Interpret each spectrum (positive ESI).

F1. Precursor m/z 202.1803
low abundance, <5%: 71.0859,99.0805,109.0649,121.1012,139.1117,144.1100,168.1102,185.1174
less abundant, 5-20%: 107.0856 [C8H11+],149.0962,202.1801 [C11H24NO2+ (precursor)]
abundant, >20%: 143.1068 [C8H15O2+ from *CCOC(=O)CCCCC],167.1068
Interpretation: [M]+ of C11H24NO2, probably Hexanoylcholine, CCCCCC(=O)OCC[N+](C)(C)C. Likely class: Organonitrogen compounds. Estimated probability 0.72. RT = 2.3 min.
Candidates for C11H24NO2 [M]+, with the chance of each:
- 0.72 Hexanoylcholine, CCCCCC(=O)OCC[N+](C)(C)C
- 0.28 not listed

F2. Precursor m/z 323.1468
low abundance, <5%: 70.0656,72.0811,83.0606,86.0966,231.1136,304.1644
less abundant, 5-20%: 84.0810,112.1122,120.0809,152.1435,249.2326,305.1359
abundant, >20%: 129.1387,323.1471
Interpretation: Neutral losses: H2O to 305.1359. Low-mass fragments fit 152.1435 C10H18N+, 129.1387 C7H17N2+, 120.0809 C8H10N+, 112.1122 C7H14N+, 86.0966 C5H12N+, 84.0810 C5H10N+, 83.0606 C4H7N2+, 72.0811 C4H10N+, 70.0656 C4H8N+. Often a marker: 120.0809 (phenylalanine immonium), 86.0966 (leucine or isoleucine immonium), 84.0810 (lysine or pipecolate immonium); isomers are possible. Formula: undetermined. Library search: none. RT = 2.4 min

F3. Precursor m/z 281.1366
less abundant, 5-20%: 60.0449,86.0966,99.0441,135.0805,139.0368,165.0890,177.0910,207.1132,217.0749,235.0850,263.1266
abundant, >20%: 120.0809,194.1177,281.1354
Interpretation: Neutral losses: H2O to 263.1266. Low-mass fragments fit 120.0809 C8H10N+, 86.0966 C5H12N+, 60.0449 C2H6NO+. Often a marker: 120.0809 (phenylalanine immonium), 86.0966 (leucine or isoleucine immonium); isomers are possible. Formula: undetermined. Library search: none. RT = 2.4 min

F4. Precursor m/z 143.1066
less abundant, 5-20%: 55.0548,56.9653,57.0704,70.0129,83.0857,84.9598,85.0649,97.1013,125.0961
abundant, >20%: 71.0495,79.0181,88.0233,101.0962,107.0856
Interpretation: Likely formula C8H14O2 ([M+H]+, ion C8H15O2+). Much of the strong signal is not assigned to this ion. RT = 2.5 min

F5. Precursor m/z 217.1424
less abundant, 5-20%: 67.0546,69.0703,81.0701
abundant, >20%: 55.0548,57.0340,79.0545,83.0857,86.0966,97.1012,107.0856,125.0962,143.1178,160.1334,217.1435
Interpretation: Low-mass fragments fit 97.1012 C7H13+, 86.0966 C5H12N+, 83.0857 C6H11+, 81.0701 C6H9+, 69.0703 C5H9+, 67.0546 C5H7+, 57.0340 C3H5O+, 55.0548 C4H7+. Often a marker: 86.0966 (leucine or isoleucine immonium); isomers are possible. Formula: undetermined. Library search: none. RT = 2.2 min

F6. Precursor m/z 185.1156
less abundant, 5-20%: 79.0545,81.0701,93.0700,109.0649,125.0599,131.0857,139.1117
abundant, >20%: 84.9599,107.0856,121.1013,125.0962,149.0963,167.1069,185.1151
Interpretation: Low-mass fragments fit 107.0856 C8H11+, 93.0700 C7H9+, 81.0701 C6H9+, 79.0545 C6H7+. Formula: undetermined. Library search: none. RT = 2.5 min

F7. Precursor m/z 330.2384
less abundant, 5-20%: 70.0655 [C4H8N+],84.0809 [C5H10N+],107.0492 [C7H7O+],110.0714 [C5H8N3+],120.0809 [C8H10N+],129.1022 [C6H13N2O+],136.0758 [C8H10NO+],173.1288 [C8H17N2O2+],183.1008,231.1709 [C11H23N2O3+]
abundant, >20%: 72.0811 [C4H10N+],86.0966 [C5H12N+],171.1494 [C9H19N2O+],199.1442 [C10H19N2O2+]
Interpretation: Likely formula C16H31N3O4 ([M+H]+, ion C16H32N3O4+). Estimated probability 0.95. RT = 2.2 min.
Candidates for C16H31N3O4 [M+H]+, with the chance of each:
- 0.29 Val-Val-Leu, CC(C)CC(NC(=O)C(NC(=O)C(N)C(C)C)C(C)C)C(=O)O
- 0.18 Val-Val-Ile, CCC(C)C(NC(=O)C(NC(=O)C(N)C(C)C)C(C)C)C(=O)O
- 0.53 not listed

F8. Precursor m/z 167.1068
less abundant, 5-20%: 79.0545 [C6H7+],81.0701 [C6H9+],93.0700 [C7H9+],105.0700 [C8H9+],120.0809,120.9809,131.0856 [C10H11+]
abundant, >20%: 84.9599,102.9703,107.0856 [C8H11+],109.0649 [C7H9O+],121.1012,149.0962 [C10H13O+],167.1068 [C10H15O2+ (precursor)]
Interpretation: Ion formula C10H15O2+; adduct and structure open. Possibly formed in the source. Estimated probability 1.00. RT = 2.4 min

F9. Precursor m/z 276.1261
less abundant, 5-20%: 86.0060 [C3H4NS+],93.0700 [C7H9+],97.0107 [C5H5S+],99.0441 [C5H7O2+],109.1013 [C8H13+],172.1333 [C9H18NO2+],195.0839 [C11H15OS+],259.0988 [C12H19O4S+]
abundant, >20%: 132.0114 [C4H6NO2S+],154.1228 [C9H16NO+],212.1105 [C11H18NOS+],230.1211 [C11H20NO2S+],258.1158 [C12H20NO3S+],276.1262 [C12H22NO4S+ (precursor)]
Interpretation: [M+H]+ of C12H21NO4S; best candidate, uncertain: 2-(7-carboxyheptyl)-1,3-thiazolidine-4-carboxylic acid, O=C(O)CCCCCCCC1NC(C(=O)O)CS1. Likely class: Carboxylic acids and derivatives. Estimated probability 0.68. RT = 2.3 min.
Candidates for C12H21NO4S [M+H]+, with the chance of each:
- 0.68 2-(7-carboxyheptyl)-1,3-thiazolidine-4-carboxylic acid, O=C(O)CCCCCCCC1NC(C(=O)O)CS1
- 0.32 not listed

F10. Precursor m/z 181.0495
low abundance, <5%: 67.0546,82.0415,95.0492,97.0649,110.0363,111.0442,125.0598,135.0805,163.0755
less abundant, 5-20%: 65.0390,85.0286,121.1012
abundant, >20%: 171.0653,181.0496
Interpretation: [M+H-H2O]+ of C9H10O5; best candidate, uncertain: Syringic acid, COc1cc(C(=O)O)cc(OC)c1O. RT = 2.5 min

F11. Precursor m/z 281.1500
low abundance, <5%: 99.0441 [C5H7O2+],121.0843,135.0805 [C9H11O+],144.0808,177.0912,195.1208,235.1090,263.1287
less abundant, 5-20%: 60.0449 [C2H6NO+],87.0554 [C3H7N2O+],162.0916 [C10H12NO+]
abundant, >20%: 120.0809 [C8H10N+],194.1177 [C11H16NO2+],207.1131 [C11H15N2O2+]
Interpretation: [M+H]+ of C14H20N2O4; probably CCOC(=O)C(Cc1ccccc1)NC(=O)C(N)CO or a near isomer. Likely class: Carboxylic acids and derivatives. Estimated probability 0.74. RT = 2.4 min.
Candidates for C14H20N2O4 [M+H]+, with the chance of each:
- 0.74 CCOC(=O)C(Cc1ccccc1)NC(=O)C(N)CO
- 0.26 not listed

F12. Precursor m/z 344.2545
less abundant, 5-20%: 84.0810 [C5H10N+],129.1023 [C6H13N2O+],157.0974 [C7H13N2O2+],182.0530,185.0925 [C8H13N2O3+],199.1808 [C11H23N2O+],245.1862 [C12H25N2O3+],257.1860 [C13H25N2O3+]
abundant, >20%: 70.0655 [C4H8N+],72.0811 [C4H10N+],86.0966 [C5H12N+],181.0497 [C9H9O4+],185.1650 [C10H21N2O+],213.1600 [C11H21N2O2+]
Interpretation: Tentatively Val-Leu-Ile, CCC(C)C(NC(=O)C(CC(C)C)NC(=O)C(N)C(C)C)C(=O)O or a related isomer (C17H33N3O4, [M+H]+). Likely class: Polypeptides. Estimated probability 0.51. RT = 2.4 min.
Candidates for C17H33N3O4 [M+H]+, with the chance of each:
- 0.06 Val-Ile-Ile, CCC(C)C(NC(=O)C(NC(=O)C(N)C(C)C)C(C)CC)C(=O)O
- 0.04 Val-Ile-Leu, CCC(C)C(NC(=O)C(N)C(C)C)C(=O)NC(CC(C)C)C(=O)O
- 0.03 Val-Leu-Ile, CCC(C)C(NC(=O)C(CC(C)C)NC(=O)C(N)C(C)C)C(=O)O
- 0.87 not listed

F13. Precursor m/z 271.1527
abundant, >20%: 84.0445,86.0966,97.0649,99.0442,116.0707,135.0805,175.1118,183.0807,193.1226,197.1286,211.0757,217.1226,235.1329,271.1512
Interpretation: Neutral losses: 2 H2O to 235.1329. Candidate ion formulas, none certain: C8H24N4O4P+, score 0.60. The first would be C8H23N4O4P as [M+H]+. Under C8H24N4O4P+: assigned ions: 97.0649 C6H9O+, 86.0966 C5H12N+, 84.0445 C4H6NO+. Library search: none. RT = 2.4 min

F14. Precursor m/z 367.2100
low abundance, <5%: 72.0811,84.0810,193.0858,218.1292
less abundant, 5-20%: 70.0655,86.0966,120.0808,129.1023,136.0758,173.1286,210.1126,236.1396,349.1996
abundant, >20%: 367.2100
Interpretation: Neutral losses: H2O to 349.1996. Low-mass fragments fit 120.0808 C8H10N+, 86.0966 C5H12N+, 84.0810 C5H10N+, 72.0811 C4H10N+, 70.0655 C4H8N+. Often a marker: 120.0808 (phenylalanine immonium), 86.0966 (leucine or isoleucine immonium), 84.0810 (lysine or pipecolate immonium); isomers are possible. Formula: undetermined. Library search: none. RT = 2.4 min

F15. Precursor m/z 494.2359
less abundant, 5-20%: 84.0446,84.0809,85.0286 [C4H5O2+],110.0714,129.1023,225.0911 [C15H13O2+],237.0909 [C16H13O2+],280.1411
abundant, >20%: 70.0655,72.0811,86.0966,211.0755 [C14H11O2+],279.1377,297.1482 [C19H21O3+]
Interpretation: Ion formula C25H36NO9+; adduct and structure open. Estimated probability 0.99. RT = 2.3 min

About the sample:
Species: Homo sapiens
Acquired on: Q Exactive
Sample metadata: extract: ethanol-water (9:1); material: vagina; method: C18 positive ESI, Q Exactive; clinical group: healthy
Data set: Amerindians UrbanizationGradient
